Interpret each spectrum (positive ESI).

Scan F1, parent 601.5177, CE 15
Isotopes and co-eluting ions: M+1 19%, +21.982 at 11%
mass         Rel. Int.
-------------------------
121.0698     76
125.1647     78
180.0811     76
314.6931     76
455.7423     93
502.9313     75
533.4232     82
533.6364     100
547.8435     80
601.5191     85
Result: Tentative composition C39H69O4+. A better scan would help confirm this. Some main peaks are unassigned, so the spectrum may be mixed. Eluted at 12.3 min.

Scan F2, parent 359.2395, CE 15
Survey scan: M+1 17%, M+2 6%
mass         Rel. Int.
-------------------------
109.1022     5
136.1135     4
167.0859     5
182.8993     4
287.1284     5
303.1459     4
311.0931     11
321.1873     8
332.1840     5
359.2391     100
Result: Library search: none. No formula scored well. Low-mass fragments fit 136.1135 C9H14N+, 109.1022 C8H13+. Eluted at 10.1 min.

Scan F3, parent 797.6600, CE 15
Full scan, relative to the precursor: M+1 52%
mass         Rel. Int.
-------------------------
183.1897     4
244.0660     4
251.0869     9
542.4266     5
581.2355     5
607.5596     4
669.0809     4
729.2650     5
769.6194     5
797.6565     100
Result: Tentative composition C49H90NaO6+. Another ion of the same compound would help confirm this. Eluted at 11.6 min.

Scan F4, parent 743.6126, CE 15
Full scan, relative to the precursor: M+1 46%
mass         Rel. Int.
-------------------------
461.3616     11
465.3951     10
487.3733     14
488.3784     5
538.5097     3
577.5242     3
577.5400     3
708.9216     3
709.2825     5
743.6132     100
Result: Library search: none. Formula candidates: C42H83N2O8+ 0.09. Eluted at 11.2 min.

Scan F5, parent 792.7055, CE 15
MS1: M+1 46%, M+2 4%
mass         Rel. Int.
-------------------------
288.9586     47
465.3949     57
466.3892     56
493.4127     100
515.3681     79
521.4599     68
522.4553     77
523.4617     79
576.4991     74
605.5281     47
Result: Tentative composition C49H94NO6+. Eluted at 10.9 min.

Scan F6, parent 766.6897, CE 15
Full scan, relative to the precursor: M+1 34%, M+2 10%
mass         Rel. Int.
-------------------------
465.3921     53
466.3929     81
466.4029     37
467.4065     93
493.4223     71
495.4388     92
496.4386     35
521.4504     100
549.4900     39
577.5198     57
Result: The ion is C47H92NO6+. Likely class: Glycerolipids. Confidence 0.95. Eluted at 11.3 min.
Fragment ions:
- 577.5198 = C37H69O4+
- 549.4900 = C35H65O4+
- 496.4386 = C30H58NO4+
- 495.4388 = C31H59O4+
- 493.4223 = C31H57O4+
- 467.4065 = C29H55O4+
- 466.3929 = C28H52NO4+
- 465.3921 = C29H53O4+

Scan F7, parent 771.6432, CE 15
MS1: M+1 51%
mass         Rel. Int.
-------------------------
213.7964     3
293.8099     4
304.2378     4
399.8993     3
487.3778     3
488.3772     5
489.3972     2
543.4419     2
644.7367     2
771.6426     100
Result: Tentative composition C47H88NaO6+. Another ion of the same compound would help confirm this. Eluted at 10.5 min.

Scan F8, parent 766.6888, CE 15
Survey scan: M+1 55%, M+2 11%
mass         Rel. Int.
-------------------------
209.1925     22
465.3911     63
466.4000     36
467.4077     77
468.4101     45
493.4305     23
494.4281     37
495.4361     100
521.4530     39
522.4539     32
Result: Tentative composition C47H92NO6+. Likely class: Glycerolipids. Confidence 0.88. Eluted at 12.2 min.
Fragment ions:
- 522.4539 = C32H60NO4+
- 521.4530 = C33H61O4+
- 467.4077 = C29H55O4+
- 465.3911 = C29H53O4+

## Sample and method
MS platform: Waters SYNAPT G2-S
